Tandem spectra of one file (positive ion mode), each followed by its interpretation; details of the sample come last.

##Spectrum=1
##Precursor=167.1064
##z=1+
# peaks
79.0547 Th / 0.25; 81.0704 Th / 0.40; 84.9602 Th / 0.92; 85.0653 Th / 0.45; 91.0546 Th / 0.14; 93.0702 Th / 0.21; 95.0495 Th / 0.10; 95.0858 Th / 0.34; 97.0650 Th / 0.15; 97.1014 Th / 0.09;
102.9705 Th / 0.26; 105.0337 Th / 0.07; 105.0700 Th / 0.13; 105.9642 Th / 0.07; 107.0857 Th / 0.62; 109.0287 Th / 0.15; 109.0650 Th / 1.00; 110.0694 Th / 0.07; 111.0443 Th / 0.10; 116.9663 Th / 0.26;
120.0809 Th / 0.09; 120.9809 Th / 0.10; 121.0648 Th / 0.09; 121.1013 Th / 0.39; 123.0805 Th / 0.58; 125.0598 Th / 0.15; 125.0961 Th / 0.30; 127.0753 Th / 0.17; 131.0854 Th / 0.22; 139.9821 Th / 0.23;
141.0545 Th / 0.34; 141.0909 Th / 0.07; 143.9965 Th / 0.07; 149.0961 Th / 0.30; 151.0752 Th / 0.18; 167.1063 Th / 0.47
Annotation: Likely formula C10H14O2 ([M+H]+, ion C10H15O2+). Eluted at 88 s.
Peak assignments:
- 167.1063 = C10H15O2+ (precursor)
- 151.0752 = C9H11O2+ loss of CH4
- 149.0961 = C10H13O+ loss of H2O
- 141.0909 = C8H13O2+ loss of C2H2
- 131.0854 = C10H11+ loss of 2 H2O
- 127.0753 = C7H11O2+ loss of C3H4
- 125.0961 = C8H13O+ loss of C2H2O
- 125.0598 = C7H9O2+ loss of C3H6
- 123.0805 = C8H11O+ loss of C2H4O
- 121.1013 = C9H13+ loss of CH2O2
- 121.0648 = C8H9O+ loss of C2H6O
- 111.0443 = C6H7O2+ loss of C4H8
- 109.0650 = C7H9O+ loss of C3H6O
- 109.0287 = C6H5O2+ loss of C4H10
- 107.0857 = C8H11+ loss of C2H4O2
- 105.0700 = C8H9+ loss of C2H6O2
- 105.0337 = C7H5O+ loss of C3H10O
- 97.1014 = C7H13+ loss of C3H2O2
- 97.0650 = C6H9O+ loss of C4H6O
- 95.0858 = C7H11+ loss of C3H4O2
- 95.0495 = C6H7O+ loss of C4H8O
- 93.0702 = C7H9+ loss of C3H6O2
- 91.0546 = C7H7+ loss of C3H8O2
- 85.0653 = C5H9O+ loss of C5H6O
- 81.0704 = C6H9+ loss of C4H6O2
- 79.0547 = C6H7+ loss of C4H8O2

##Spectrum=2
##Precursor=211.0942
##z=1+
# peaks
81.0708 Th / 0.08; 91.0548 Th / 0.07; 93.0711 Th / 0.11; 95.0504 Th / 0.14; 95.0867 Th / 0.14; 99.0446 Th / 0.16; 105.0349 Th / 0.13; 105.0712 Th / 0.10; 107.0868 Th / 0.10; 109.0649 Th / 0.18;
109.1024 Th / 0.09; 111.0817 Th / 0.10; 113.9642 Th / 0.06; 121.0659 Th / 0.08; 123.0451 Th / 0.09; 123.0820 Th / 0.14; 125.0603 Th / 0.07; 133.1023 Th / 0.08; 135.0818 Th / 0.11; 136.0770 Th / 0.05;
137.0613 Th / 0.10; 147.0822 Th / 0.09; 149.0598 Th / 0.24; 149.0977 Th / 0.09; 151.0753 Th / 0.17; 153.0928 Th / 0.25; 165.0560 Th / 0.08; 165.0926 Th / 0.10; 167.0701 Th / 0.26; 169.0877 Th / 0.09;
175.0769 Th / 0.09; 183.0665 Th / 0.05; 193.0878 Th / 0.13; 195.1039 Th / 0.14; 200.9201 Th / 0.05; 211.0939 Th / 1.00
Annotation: Best ion formula, uncertain: C9H16NaO4+. This spectrum alone may not be enough to confirm it. Eluted at 89 s.

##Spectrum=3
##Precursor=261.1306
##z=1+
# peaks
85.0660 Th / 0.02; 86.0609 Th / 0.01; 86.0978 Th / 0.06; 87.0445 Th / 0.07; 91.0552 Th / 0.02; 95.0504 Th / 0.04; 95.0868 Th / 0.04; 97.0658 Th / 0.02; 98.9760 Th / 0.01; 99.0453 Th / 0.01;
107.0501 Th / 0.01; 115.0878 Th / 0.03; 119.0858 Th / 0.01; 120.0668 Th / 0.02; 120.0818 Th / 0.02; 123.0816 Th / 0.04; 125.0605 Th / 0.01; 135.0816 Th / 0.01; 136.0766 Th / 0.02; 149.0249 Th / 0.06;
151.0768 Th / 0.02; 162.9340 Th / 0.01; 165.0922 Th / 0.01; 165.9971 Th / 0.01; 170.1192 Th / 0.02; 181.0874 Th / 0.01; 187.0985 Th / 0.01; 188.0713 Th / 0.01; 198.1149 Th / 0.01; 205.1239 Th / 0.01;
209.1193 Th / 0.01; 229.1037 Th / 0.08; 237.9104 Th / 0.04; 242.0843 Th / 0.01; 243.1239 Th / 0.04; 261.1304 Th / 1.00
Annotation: Losses from the precursor: CH4O to 229.1037. Fragments with one fitting formula: 119.0858 C9H11+. No formula scored well. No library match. Eluted at 90 s.

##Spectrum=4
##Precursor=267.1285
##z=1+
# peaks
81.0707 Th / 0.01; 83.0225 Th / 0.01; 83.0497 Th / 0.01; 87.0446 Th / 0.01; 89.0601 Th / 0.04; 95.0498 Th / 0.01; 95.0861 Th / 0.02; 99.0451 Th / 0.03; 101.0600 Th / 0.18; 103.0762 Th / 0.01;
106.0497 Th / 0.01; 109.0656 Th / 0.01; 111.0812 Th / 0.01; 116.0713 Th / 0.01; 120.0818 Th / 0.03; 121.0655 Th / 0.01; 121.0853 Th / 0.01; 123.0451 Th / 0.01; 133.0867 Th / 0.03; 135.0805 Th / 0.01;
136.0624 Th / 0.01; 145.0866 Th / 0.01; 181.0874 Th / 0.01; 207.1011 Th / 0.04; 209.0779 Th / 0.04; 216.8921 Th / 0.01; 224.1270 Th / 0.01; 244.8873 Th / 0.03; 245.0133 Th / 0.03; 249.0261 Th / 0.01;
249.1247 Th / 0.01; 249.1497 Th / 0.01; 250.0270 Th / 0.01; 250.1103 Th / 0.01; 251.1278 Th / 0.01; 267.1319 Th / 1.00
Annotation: Fragments with one fitting formula: 145.0866 C7H13O3+, 95.0498 C6H7O+, 89.0601 C4H9O2+. Commonly read as 89.0601 (polyethylene glycol unit), though other structures fit. No formula scored well. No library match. Eluted at 91 s.

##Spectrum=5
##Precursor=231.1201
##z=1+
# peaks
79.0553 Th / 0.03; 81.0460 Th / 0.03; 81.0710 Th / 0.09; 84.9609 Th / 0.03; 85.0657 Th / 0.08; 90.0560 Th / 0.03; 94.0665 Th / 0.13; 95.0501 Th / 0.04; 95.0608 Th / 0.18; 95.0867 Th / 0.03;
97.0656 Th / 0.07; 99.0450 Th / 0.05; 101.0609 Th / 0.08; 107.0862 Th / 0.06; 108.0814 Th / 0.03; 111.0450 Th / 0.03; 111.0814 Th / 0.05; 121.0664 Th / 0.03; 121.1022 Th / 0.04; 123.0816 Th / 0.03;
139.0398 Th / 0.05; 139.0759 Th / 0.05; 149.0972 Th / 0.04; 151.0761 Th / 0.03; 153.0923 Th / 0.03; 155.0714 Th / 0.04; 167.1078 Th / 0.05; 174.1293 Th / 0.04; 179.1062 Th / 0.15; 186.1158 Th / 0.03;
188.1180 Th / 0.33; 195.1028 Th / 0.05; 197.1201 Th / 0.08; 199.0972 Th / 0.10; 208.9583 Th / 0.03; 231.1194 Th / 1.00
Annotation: Ion formula C9H20NaO5+; adduct and structure open. Another ion of the same compound would help confirm this. Eluted at 92 s.

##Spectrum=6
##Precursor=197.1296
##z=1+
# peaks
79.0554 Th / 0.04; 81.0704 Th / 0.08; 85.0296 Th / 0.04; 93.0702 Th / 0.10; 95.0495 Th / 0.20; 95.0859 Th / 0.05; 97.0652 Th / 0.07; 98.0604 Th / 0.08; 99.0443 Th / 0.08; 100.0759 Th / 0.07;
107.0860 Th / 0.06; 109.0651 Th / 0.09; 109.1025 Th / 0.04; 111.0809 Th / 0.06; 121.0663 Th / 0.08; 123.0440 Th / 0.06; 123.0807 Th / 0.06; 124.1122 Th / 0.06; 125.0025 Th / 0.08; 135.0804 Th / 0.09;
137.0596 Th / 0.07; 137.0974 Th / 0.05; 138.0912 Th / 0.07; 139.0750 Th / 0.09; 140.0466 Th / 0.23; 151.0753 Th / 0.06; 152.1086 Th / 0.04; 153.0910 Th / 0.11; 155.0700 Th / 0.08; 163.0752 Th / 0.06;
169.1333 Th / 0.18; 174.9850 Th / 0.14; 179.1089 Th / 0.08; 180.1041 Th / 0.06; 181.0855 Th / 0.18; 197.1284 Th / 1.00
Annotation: Best ion formula, uncertain: C10H17N2O2+. Eluted at 93 s.
Peak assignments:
- 197.1284 = C10H17N2O2+ (precursor)
- 169.1333 = C9H17N2O+ loss of CO
- 153.0910 = C9H13O2+ loss of CH4N2
- 151.0753 = C9H11O2+ loss of CH6N2
- 139.0750 = C8H11O2+ loss of C2H6N2
- 138.0912 = C8H12NO+ loss of C2H5NO
- 137.0596 = C8H9O2+ loss of C2H8N2
- 135.0804 = C9H11O+ loss of CH6N2O
- 124.1122 = C8H14N+ loss of C2H3NO2
- 123.0807 = C8H11O+ loss of C2H6N2O
- 123.0440 = C7H7O2+ loss of C3H10N2
- 111.0809 = C7H11O+ loss of C3H6N2O
- 109.0651 = C7H9O+ loss of C3H8N2O
- 107.0860 = C8H11+ loss of C2H6N2O2
- 100.0759 = C5H10NO+ loss of C5H7NO
- 99.0443 = C5H7O2+ loss of C5H10N2
- 98.0604 = C5H8NO+ loss of C5H9NO
- 97.0652 = C6H9O+
- 95.0859 = C7H11+
- 95.0495 = C6H7O+
- 93.0702 = C7H9+
- 81.0704 = C6H9+

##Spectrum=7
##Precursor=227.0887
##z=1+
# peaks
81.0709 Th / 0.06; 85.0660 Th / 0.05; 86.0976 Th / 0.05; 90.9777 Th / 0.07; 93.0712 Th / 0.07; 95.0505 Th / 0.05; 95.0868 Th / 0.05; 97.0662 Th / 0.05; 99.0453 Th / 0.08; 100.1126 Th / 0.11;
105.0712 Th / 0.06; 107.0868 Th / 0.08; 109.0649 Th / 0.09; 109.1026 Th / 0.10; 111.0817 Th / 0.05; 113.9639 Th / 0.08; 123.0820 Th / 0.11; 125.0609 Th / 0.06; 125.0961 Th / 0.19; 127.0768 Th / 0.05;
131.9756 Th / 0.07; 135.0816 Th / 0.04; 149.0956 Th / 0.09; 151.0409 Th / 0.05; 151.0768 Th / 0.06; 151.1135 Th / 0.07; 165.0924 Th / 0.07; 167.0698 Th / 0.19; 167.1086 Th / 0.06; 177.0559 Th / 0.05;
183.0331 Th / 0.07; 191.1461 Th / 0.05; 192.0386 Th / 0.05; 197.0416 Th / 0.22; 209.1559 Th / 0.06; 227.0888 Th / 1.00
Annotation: Fragments with one fitting formula: 125.0961 C8H13O+. No formula scored well. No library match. Eluted at 94 s.

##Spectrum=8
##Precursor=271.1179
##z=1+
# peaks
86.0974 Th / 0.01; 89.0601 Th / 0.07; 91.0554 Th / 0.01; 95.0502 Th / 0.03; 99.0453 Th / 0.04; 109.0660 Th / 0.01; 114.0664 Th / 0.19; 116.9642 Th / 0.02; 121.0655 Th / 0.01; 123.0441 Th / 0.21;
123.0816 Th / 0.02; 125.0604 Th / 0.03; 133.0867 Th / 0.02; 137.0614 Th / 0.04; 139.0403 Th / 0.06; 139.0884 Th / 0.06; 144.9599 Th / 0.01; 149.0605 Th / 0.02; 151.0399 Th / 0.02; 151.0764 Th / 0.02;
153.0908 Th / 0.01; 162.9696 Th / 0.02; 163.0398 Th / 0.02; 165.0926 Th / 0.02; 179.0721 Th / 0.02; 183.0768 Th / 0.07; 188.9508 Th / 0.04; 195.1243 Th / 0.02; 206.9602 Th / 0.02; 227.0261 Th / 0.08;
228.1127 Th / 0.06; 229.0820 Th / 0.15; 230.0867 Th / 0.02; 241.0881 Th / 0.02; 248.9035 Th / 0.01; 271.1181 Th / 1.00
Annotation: Losses from the precursor: HNCO to 228.1127, C6H10O4 to 125.0604. Fragments with one fitting formula: 125.0604 C7H9O2+, 123.0441 C7H7O2+, 121.0655 C8H9O+, 114.0664 C4H8N3O+, 89.0601 C4H9O2+. Commonly read as 89.0601 (polyethylene glycol unit), though other structures fit. No formula scored well. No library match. Eluted at 95 s.

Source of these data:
Source given for the study: environmental samples
Instrument: Q Exactive
Setting: roommates apartment
Material: surface swab
Extract: 50% ethanol swab
Data set: MS Human Habitat Group 4
Keywords: Room, floor, furniture, environment
Accession: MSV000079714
